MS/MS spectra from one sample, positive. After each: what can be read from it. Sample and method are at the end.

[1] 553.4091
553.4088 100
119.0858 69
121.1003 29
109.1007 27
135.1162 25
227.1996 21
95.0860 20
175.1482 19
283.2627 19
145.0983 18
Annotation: Small ions: 135.1162 C10H15+, 121.1003 C9H13+, 119.0858 C9H11+, 109.1007 C8H13+, 95.0860 C7H11+. RT 456 s.

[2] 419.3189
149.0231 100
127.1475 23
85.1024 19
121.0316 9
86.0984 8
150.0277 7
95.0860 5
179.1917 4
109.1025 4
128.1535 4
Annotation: Small ions: 127.1475 C9H19+, 95.0860 C7H11+. Ranked ion formulas (unconfirmed): C23H47O4S+ (score 0.26, explains 44%). RT 470 s.

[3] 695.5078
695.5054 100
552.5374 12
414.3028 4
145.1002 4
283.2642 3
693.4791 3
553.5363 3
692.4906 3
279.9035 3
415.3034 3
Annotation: Small ions: 145.1002 C11H13+. RT 471 s.

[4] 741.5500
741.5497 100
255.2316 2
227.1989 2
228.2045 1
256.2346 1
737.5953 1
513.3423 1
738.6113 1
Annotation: Ion formula probably C40H78NaO10+. RT 480 s.

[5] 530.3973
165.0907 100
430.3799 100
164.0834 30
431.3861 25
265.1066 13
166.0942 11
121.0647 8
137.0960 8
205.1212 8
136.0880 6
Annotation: Small ions: 137.0960 C9H13O+, 121.0647 C8H9O+. RT 498 s.

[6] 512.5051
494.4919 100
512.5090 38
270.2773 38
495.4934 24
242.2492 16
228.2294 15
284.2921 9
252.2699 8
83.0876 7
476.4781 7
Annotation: Neutral losses: H2O to 494.4919. Ranked ion formulas (unconfirmed): C32H66NO3+ (score 0.93, explains 32%). The first would be C32H65NO3 as [M+H]+. Under C32H66NO3+: fragment formulas: 494.4919 C32H64NO2+, 270.2773 C17H36NO+. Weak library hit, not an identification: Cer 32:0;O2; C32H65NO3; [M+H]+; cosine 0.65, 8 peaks. RT 504 s.

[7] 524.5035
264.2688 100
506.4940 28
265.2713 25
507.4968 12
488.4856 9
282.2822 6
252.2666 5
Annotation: A weak lead: Cer 33:1;O2, C33H65NO3, [M+H]+. (p = 0.63). RT 506 s.
Peak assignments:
- m/z 506.4940 C33H64NO2+ (loss of H2O)
- m/z 264.2688 C18H34N+
- m/z 252.2666 C17H34N+

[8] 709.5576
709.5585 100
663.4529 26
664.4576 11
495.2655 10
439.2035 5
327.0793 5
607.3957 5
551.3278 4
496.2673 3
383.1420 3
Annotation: Ion formula probably C42H77O8+. This scan alone may not settle the call. RT 558 s.

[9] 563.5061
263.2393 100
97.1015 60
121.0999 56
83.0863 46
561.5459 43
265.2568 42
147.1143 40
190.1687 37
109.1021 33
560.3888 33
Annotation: Ion formula probably C36H67O4+. This scan alone may not settle the call. Some main peaks are unassigned, so the spectrum may be mixed. RT 561 s.

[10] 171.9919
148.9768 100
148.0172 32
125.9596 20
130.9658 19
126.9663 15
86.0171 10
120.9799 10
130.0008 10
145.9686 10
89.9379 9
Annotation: Reads as inorganic or metal-containing ion. (p = 0.80). RT 630 s.

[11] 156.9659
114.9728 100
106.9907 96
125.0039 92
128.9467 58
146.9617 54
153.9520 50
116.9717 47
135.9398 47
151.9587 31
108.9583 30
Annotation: Reads as inorganic or metal-containing ion. (p = 0.80). RT 638 s.

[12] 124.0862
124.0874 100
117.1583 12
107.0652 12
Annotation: The ion is C6H10N3+. This scan alone may not settle the call. RT 732 s.

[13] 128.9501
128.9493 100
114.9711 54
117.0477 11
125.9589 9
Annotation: Ion formula probably C2H3Cl2O2+. RT 781 s.

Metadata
Sample origin: Homo sapiens
MS platform: maXis
Study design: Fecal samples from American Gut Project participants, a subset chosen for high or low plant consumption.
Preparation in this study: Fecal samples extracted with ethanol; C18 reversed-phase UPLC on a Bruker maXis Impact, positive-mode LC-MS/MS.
Material: feces
Method: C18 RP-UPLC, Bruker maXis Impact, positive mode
Extract: ethanol
Dataset: AGP high/low plant consumption subset
